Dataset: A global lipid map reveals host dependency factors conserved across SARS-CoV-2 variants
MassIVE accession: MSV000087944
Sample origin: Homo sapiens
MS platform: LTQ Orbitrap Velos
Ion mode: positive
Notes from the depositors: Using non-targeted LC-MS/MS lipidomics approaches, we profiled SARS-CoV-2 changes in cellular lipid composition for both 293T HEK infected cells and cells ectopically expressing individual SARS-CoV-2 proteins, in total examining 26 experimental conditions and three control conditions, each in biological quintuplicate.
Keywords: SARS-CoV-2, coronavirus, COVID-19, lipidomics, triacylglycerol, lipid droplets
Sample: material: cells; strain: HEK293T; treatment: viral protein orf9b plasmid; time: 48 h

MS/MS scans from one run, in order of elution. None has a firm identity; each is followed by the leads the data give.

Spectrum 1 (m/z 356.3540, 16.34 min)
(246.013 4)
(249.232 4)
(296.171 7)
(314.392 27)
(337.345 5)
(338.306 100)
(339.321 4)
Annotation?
The ion is C22H46NO2+. A better scan would help confirm this. Some main peaks are unassigned, so the spectrum may be mixed.

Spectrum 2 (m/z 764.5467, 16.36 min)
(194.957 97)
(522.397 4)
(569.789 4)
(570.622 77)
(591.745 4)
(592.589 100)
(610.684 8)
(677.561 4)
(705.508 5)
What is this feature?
Ion formula probably C40H79NO10P+. A better scan would help confirm this.

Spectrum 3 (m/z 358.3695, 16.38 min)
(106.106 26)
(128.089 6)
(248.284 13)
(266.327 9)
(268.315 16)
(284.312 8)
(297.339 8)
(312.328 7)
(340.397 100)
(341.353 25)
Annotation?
Ion formula probably C22H48NO2+. Some main peaks are unassigned, so the spectrum may be mixed.

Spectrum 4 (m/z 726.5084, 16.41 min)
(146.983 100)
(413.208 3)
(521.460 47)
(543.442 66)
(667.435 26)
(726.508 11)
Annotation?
Ion C38H74NNaO8P+, likely [M+Na]+ of C38H74NO8P; structure open. Likely class: Glycerophospholipids.
Peaks:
146.983 = C2H5NaO4P+
521.460 = C33H61O4+
543.442 = C33H60NaO4+ loss of C5H14NO4P
667.435 = C35H65NaO8P+ loss of C3H9N
726.508 = C38H74NNaO8P+ precursor

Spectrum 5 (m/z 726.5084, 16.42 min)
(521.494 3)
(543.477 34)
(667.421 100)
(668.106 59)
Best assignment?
Ion formula probably C38H74NNaO8P+. A better scan would help confirm this.

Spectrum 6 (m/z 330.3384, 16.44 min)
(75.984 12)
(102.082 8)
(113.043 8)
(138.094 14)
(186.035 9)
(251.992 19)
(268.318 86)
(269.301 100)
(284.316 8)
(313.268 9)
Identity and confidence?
The ion is C20H44NO2+. Some main peaks are unassigned, so the spectrum may be mixed.

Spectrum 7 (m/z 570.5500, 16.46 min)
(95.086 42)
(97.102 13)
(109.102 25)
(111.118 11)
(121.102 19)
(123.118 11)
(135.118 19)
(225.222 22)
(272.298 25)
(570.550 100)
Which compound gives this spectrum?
Ion formula probably C35H72NO4+. A better scan would help confirm this.
Peaks:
95.086 = C7H11+
97.102 = C7H13+
109.102 = C8H13+
111.118 = C8H15+
121.102 = C9H13+
123.118 = C9H15+
135.118 = C10H15+
225.222 = C15H29O+
570.550 = C35H72NO4+ precursor

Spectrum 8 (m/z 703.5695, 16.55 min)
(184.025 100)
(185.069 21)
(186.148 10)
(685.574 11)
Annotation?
Ion formula probably C47H75O4+. A better scan would help confirm this. Some main peaks are unassigned, so the spectrum may be mixed.

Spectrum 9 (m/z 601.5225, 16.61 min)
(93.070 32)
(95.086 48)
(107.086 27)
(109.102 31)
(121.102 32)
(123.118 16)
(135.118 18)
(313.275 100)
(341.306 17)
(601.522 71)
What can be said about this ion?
Ion formula probably C39H69O4+.
Peaks:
93.070 = C7H9+
95.086 = C7H11+
107.086 = C8H11+
109.102 = C8H13+
121.102 = C9H13+
123.118 = C9H15+
135.118 = C10H15+
313.275 = C19H37O3+
341.306 = C21H41O3+
601.522 = C39H69O4+ precursor

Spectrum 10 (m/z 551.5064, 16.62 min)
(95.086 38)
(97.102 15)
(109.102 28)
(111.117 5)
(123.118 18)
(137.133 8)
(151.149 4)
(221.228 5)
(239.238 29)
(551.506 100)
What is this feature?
The ion is C35H67O4+.
Peaks:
95.086 = C7H11+
97.102 = C7H13+
109.102 = C8H13+
111.117 = C8H15+
123.118 = C9H15+
137.133 = C10H17+
151.149 = C11H19+
221.228 = C16H29+
239.238 = C16H31O+
551.506 = C35H67O4+ precursor

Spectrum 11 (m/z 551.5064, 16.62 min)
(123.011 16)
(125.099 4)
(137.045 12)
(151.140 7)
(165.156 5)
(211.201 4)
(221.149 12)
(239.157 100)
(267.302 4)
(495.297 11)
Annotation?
The ion is C35H67O4+. A better scan would help confirm this. Some main peaks are unassigned, so the spectrum may be mixed.

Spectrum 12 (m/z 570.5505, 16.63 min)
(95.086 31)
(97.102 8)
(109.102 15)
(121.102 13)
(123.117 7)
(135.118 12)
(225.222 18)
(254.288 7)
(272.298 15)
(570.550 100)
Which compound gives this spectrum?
Ion formula probably C35H72NO4+. A better scan would help confirm this.
Peaks:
95.086 = C7H11+
97.102 = C7H13+
109.102 = C8H13+
121.102 = C9H13+
123.117 = C9H15+
135.118 = C10H15+
225.222 = C15H29O+
570.550 = C35H72NO4+ precursor

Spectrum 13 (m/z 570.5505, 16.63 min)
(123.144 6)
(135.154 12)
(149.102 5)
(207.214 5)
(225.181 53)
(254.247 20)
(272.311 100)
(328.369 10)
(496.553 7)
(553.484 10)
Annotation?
Ion formula probably C35H72NO4+. A better scan would help confirm this. Some main peaks are unassigned, so the spectrum may be mixed.

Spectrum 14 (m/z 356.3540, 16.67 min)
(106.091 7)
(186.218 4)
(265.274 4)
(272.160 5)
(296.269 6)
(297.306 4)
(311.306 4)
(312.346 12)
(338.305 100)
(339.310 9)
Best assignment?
Ion formula probably C22H46NO2+. Some main peaks are unassigned, so the spectrum may be mixed.

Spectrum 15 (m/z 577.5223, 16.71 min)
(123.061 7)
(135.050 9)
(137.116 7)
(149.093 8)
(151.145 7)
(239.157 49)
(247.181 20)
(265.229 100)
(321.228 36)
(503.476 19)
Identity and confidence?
The ion is C37H69O4+. A better scan would help confirm this. Some main peaks are unassigned, so the spectrum may be mixed.
